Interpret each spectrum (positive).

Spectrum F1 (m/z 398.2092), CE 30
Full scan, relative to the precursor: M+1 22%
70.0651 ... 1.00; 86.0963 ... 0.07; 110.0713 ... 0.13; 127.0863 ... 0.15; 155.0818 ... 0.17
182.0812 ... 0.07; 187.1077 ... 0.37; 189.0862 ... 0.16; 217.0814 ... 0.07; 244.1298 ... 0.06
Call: By mass alone: 155.0818 C7H11N2O2+, 127.0863 C6H11N2O+, 110.0713 C5H8N3+, 86.0963 C5H12N+, 70.0651 C4H8N+. Elutes at 148 s.

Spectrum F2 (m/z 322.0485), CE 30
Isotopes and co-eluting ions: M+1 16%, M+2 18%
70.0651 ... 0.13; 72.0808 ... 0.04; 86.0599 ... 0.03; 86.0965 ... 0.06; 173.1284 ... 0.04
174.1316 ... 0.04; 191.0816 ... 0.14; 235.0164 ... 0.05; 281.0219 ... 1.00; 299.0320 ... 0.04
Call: By mass alone: 86.0965 C5H12N+, 70.0651 C4H8N+. Elutes at 149 s.

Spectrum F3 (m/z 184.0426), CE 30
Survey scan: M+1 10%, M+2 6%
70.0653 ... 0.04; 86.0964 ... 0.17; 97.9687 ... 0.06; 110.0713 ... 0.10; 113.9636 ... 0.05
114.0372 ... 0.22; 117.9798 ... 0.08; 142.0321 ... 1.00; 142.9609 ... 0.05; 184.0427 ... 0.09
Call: Tentative composition C8H10NO2S+. Confidence 0.82. Elutes at 150 s.
Peaks: 97.9687 C3NOS+ (C5H10O lost) | 113.9636 C3NO2S+ (C5H10 lost) | 114.0372 C5H8NS+ (C3H2O2 lost) | 142.0321 C6H8NOS+ (C2H2O lost) | 184.0427 precursor

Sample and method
Species: Lacticaseibacillus casei
MS platform: Thermo Orbitrap Exploris 120
Dose: 1.5 mM
Genotype: evolved strain
Method: positive ion mode, reversed phase
Treatment: hydrogen peroxide oxidative stress
Time: 2 hours
Material: bacterial cells
Medium: MRS
Title: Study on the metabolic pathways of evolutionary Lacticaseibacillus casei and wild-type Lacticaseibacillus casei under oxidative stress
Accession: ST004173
